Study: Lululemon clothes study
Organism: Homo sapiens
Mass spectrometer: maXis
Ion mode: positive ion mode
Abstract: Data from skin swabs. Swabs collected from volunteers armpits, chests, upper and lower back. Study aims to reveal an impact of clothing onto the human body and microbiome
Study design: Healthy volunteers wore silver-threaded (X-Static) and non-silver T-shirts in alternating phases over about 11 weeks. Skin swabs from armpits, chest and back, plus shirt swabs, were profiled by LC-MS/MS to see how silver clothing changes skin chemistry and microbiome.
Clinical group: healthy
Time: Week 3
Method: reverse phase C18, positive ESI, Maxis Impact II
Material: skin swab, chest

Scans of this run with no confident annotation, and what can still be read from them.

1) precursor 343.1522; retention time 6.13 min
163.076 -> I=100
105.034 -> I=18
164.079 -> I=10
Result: [M+H]+ of C20H22O5; best candidate, uncertain: Di(propylene glycol) dibenzoate, CC(COCC(C)OC(=O)c1ccccc1)OC(=O)c1ccccc1. Class: Benzene and substituted derivatives. (p = 0.61).
Peak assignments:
- 105.034 = C7H5O+
- 163.076 = C10H11O2+
Chance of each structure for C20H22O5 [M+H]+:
- 0.61 Di(propylene glycol) dibenzoate, CC(COCC(C)OC(=O)c1ccccc1)OC(=O)c1ccccc1
- 0.11 2-(2-benzoyloxypropoxy)propyl benzoate, CC(COC(=O)c1ccccc1)OCC(C)OC(=O)c1ccccc1
- 0.10 3-(3-benzoyloxypropoxy)propyl benzoate, O=C(OCCCOCCCOC(=O)c1ccccc1)c1ccccc1
- 0.09 2-(1-benzoyloxypropan-2-yloxy)propyl benzoate, CC(COC(=O)c1ccccc1)OC(C)COC(=O)c1ccccc1
- 0.09 something else

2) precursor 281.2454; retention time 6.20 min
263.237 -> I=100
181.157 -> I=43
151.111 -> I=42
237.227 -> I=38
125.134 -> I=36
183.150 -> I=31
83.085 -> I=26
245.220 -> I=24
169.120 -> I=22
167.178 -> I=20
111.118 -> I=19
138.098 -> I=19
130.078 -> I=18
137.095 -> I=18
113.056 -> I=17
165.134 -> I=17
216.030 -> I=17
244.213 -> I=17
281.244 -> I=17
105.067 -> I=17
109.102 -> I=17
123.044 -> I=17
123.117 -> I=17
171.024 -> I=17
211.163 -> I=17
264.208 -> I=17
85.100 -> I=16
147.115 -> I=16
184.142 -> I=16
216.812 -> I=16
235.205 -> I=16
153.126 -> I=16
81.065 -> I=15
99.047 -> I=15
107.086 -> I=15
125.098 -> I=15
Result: Tentative composition C18H33O2+.

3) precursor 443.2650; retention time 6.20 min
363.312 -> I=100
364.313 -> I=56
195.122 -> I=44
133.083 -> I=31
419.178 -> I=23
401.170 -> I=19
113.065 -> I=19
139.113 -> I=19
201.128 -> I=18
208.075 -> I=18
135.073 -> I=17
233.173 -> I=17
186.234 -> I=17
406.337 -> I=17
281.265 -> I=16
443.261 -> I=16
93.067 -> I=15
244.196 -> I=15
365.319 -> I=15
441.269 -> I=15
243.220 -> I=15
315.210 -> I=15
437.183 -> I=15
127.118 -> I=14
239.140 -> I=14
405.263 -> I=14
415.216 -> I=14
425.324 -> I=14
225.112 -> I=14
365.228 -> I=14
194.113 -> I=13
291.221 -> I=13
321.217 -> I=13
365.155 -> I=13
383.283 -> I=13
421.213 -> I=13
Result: Ion formula C20H43O8S+; adduct and structure open. A better scan would help confirm this. Some main peaks are unassigned, so the spectrum may be mixed.

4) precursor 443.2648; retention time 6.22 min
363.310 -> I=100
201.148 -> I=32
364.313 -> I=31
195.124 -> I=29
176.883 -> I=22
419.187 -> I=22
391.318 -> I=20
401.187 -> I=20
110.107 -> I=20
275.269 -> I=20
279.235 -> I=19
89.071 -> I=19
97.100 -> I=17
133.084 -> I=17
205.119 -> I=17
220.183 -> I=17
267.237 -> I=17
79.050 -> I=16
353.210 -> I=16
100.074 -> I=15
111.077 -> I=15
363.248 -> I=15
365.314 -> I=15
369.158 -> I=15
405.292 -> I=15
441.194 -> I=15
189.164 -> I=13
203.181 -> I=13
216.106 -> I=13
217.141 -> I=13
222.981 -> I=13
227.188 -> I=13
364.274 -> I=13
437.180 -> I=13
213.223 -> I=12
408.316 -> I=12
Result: Ion formula C20H43O8S+; adduct and structure open. A better scan would help confirm this.

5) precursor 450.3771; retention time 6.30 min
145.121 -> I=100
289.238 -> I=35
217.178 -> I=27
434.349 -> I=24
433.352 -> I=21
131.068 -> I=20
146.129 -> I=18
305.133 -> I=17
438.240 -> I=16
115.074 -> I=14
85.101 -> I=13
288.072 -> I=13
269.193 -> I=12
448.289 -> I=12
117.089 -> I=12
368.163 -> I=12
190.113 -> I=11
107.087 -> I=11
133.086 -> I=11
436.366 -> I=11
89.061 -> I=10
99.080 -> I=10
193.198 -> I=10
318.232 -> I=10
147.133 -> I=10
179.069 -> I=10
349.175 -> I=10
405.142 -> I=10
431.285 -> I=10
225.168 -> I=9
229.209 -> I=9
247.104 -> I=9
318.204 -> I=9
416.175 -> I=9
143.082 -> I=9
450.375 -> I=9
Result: Precursor loses NH3 to 433.352. Ranked ion formulas (unconfirmed): C24H52NO6+ (score 0.57, explains 61%). Top candidate: [M+NH4]+ of C24H48O6. Under C24H52NO6+: peaks explained: 436.366 C23H50NO6+, 434.349 C23H48NO6+, 433.352 C24H49O6+, 289.238 C16H33O4+, 217.178 C12H25O3+, 145.121 C8H17O2+, 115.074 C6H11O2+, 107.087 C8H11+, 99.080 C6H11O+, 85.101 C6H13+.

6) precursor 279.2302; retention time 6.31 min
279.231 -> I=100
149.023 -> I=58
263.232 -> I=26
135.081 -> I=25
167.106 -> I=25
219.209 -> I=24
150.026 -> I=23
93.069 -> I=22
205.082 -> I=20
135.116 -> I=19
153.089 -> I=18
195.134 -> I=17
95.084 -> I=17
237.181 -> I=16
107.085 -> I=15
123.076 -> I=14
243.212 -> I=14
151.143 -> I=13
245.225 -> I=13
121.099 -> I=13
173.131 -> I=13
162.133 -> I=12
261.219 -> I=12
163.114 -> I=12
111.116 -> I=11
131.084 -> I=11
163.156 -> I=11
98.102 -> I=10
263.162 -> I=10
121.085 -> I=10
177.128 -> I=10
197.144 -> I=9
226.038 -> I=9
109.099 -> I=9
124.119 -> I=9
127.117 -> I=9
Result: Tentative composition C18H31O2+.

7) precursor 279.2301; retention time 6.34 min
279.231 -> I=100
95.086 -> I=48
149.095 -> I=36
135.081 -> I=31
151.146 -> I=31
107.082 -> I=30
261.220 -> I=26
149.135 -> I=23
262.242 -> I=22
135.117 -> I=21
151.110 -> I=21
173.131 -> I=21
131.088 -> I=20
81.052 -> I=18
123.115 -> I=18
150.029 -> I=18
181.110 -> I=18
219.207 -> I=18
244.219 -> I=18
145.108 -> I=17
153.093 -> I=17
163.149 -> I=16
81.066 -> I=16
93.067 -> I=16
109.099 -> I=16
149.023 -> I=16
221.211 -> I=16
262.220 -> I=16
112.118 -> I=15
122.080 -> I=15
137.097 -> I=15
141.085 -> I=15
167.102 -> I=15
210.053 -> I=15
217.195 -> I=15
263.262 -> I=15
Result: Tentatively the lipid FA 18:3 (C18H30O2, [M+H]+). Some main peaks are unassigned, so the spectrum may be mixed.

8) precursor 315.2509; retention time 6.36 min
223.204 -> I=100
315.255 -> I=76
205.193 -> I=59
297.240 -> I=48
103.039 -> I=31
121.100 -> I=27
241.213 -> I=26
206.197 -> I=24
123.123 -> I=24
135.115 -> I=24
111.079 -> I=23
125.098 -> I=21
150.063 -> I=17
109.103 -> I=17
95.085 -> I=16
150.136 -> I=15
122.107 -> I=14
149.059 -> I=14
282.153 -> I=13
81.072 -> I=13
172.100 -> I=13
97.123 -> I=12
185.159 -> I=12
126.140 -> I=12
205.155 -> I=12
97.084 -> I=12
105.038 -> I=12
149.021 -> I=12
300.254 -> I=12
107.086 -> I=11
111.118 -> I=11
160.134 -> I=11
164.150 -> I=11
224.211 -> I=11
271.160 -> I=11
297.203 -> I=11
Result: Likely the lipid MG 15:1 (C18H34O4, [M+H]+). (p = 0.71).
Peak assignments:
- 81.072 = C6H9+
- 95.085 = C7H11+
- 103.039 = C4H7O3+
- 107.086 = C8H11+
- 109.103 = C8H13+
- 111.079 = C7H11O+
- 111.118 = C8H15+
- 121.100 = C9H13+
- 125.098 = C8H13O+
- 205.193 = C15H25+
- 223.204 = C15H27O+ (loss of C3H8O3)
- 297.240 = C18H33O3+ (loss of H2O)
- 315.255 = C18H35O4+ precursor

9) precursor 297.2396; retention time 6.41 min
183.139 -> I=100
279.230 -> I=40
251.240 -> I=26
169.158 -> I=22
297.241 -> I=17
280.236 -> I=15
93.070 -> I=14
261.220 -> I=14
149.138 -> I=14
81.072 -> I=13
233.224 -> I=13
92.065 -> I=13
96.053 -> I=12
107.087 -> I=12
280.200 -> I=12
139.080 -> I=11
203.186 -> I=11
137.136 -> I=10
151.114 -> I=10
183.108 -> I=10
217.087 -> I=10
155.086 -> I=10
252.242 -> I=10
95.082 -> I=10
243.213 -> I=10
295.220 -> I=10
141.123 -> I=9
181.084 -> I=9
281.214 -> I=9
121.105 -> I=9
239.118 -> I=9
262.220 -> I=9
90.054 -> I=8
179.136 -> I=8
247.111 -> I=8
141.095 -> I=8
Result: Ion formula C18H33O3+; adduct and structure open. A better scan would help confirm this. (p = 0.95).
Peak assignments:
- 93.070 = C7H9+
- 107.087 = C8H11+
- 169.158 = C11H21O+
- 183.139 = C11H19O2+
- 233.224 = C17H29+ (loss of CH2O2 + H2O)
- 243.213 = C18H27+ (loss of 3 H2O)
- 261.220 = C18H29O+ (loss of 2 H2O)
- 279.230 = C18H31O2+ (loss of H2O)
- 281.214 = C17H29O3+ (loss of CH4)
- 297.241 = C18H33O3+ precursor

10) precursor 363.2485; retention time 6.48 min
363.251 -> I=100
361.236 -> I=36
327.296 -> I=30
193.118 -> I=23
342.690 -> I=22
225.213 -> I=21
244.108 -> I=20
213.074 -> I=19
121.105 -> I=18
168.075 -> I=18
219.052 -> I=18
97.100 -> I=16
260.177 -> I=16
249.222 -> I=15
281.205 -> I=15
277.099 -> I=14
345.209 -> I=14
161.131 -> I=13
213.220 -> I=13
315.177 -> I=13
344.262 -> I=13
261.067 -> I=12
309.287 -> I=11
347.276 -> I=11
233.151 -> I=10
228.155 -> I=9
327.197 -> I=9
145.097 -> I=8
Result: Tentative composition C22H35O4+. The call may need more than this one scan.

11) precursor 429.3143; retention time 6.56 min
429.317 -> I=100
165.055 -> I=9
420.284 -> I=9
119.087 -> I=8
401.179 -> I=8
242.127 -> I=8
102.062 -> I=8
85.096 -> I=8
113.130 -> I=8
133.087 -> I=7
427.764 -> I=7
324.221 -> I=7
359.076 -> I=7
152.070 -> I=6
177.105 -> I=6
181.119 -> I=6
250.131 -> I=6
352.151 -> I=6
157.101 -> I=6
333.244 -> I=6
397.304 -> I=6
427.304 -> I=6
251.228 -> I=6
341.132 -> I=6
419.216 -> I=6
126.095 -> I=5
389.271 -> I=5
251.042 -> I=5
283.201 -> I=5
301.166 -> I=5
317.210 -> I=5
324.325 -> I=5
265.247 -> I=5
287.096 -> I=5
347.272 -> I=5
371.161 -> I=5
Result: Tentative composition C22H46NaO6+. Another ion of the same compound would help confirm this.

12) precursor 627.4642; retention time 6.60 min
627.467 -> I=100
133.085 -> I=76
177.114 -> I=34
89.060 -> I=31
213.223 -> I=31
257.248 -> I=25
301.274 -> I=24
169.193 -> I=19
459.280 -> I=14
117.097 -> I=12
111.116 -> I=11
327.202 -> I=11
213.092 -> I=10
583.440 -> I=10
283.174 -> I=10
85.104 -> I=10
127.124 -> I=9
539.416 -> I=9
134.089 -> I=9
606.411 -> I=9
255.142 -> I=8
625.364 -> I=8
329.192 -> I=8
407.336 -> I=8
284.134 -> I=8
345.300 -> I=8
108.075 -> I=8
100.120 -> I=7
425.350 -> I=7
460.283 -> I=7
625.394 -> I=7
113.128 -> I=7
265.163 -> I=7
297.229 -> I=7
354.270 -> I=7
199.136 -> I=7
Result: [M+H]+ of C32H66O11; a weak lead is CCCCCCCCCCCCOCCOCCOCCOCCOCCOCCOCCOCCOCCOCCO or something close to it. (p = 0.69).
Peak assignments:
- 89.060 = C4H9O2+
- 111.116 = C8H15+
- 133.085 = C6H13O3+
- 169.193 = C12H25+
- 177.114 = C8H17O4+
- 213.092 = C14H13O2+
- 213.223 = C14H29O+
- 255.142 = C10H23O7+
- 257.248 = C16H33O2+
- 265.163 = C12H25O6+
- 283.174 = C12H27O7+
- 301.274 = C18H37O3+
- 327.202 = C14H31O8+
- 345.300 = C20H41O4+
- 407.336 = C22H47O6+
- 459.280 = C20H43O11+
- 539.416 = C28H59O9+ (loss of C4H8O2)
- 583.440 = C30H63O10+ (loss of C2H4O)
- 627.467 = C32H67O11+ precursor
Chance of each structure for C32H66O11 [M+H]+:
- 0.69 CCCCCCCCCCCCOCCOCCOCCOCCOCCOCCOCCOCCOCCOCCO
- 0.31 something else

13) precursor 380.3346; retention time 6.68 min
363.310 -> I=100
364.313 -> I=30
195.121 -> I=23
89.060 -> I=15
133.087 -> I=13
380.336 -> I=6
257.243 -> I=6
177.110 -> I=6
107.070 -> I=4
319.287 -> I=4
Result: [M+NH4]+ of C20H42O5; probably 3,6,9,12-Tetraoxatetracosan-1-ol, CCCCCCCCCCCCOCCOCCOCCOCCO or a near isomer. Class: Organooxygen compounds. (p = 0.82).
Peak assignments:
- 107.070 = C4H11O3+
- 195.121 = C8H19O5+
- 319.287 = C18H39O4+ (loss of C2H7NO)
- 363.310 = C20H43O5+ (loss of NH3)
Chance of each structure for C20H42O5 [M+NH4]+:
- 0.82 3,6,9,12-Tetraoxatetracosan-1-ol, CCCCCCCCCCCCOCCOCCOCCOCCO
- 0.18 something else

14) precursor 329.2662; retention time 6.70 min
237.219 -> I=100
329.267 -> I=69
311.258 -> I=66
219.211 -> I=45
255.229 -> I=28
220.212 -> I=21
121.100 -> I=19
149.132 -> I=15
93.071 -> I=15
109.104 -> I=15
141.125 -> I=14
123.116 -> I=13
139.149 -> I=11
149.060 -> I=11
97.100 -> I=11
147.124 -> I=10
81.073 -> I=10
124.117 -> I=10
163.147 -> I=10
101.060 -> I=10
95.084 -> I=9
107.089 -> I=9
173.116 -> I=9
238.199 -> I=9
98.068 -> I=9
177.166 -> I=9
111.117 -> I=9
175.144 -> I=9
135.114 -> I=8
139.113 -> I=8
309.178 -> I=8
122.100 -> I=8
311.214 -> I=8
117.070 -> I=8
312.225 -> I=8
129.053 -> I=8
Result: Tentatively the lipid MG 16:1 (C19H36O4, [M+H]+). (p = 0.57).
Peak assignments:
- 93.071 = C7H9+
- 95.084 = C7H11+
- 97.100 = C7H13+
- 101.060 = C5H9O2+
- 111.117 = C8H15+
- 117.070 = C9H9+
- 121.100 = C9H13+
- 123.116 = C9H15+
- 129.053 = C6H9O3+
- 139.113 = C9H15O+
- 139.149 = C10H19+
- 149.132 = C11H17+
- 163.147 = C12H19+
- 173.116 = C9H17O3+
- 219.211 = C16H27+
- 237.219 = C16H29O+ (loss of C3H8O3)
- 311.258 = C19H35O3+ (loss of H2O)
- 329.267 = C19H37O4+ precursor

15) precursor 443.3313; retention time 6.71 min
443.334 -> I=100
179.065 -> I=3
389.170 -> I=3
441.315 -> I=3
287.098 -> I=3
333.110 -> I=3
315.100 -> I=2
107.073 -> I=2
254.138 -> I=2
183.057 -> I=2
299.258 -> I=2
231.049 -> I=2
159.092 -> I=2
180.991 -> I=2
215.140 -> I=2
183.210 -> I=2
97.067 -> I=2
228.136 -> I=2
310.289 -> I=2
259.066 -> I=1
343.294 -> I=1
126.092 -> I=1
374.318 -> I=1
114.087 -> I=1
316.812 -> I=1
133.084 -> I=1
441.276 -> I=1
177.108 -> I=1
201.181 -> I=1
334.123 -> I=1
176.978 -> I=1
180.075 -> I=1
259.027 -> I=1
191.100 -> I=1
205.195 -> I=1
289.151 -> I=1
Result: Tentative composition C23H48NaO6+. Another ion of the same compound would help confirm this.

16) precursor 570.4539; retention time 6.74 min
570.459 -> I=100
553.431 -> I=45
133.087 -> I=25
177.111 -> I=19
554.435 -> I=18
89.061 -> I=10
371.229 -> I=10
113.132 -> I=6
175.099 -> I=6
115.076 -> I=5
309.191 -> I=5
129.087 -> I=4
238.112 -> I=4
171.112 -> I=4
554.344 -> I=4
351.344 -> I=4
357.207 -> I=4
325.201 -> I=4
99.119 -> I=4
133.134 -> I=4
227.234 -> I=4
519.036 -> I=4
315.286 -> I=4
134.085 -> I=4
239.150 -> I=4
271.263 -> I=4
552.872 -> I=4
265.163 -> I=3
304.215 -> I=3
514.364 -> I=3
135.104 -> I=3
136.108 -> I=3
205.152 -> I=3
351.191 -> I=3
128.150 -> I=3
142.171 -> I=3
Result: C29H64NO9+; most likely C29H60O9 as [M+NH4]+. No structure assigned. Class: Organooxygen compounds. A better scan would help confirm this. (p = 0.90).
Peak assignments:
- 89.061 = C4H9O2+
- 99.119 = C7H15+
- 113.132 = C8H17+
- 115.076 = C6H11O2+
- 133.087 = C6H13O3+
- 177.111 = C8H17O4+
- 239.150 = C10H23O6+
- 265.163 = C12H25O6+
- 271.263 = C17H35O2+
- 304.215 = C15H30NO5+
- 309.191 = C14H29O7+
- 371.229 = C16H35O9+
- 553.431 = C29H61O9+ (loss of NH3)
- 570.459 = C29H64NO9+ precursor
Chance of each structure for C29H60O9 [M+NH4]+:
- 0.27 CCCCCCCCCCCCCOCCOCCOCCOCCOCCOCCOCCOCCO
- 0.06 CC(C)CCCCCCCCCCOCCOCCOCCOCCOCCOCCOCCOCCO
- 0.67 something else
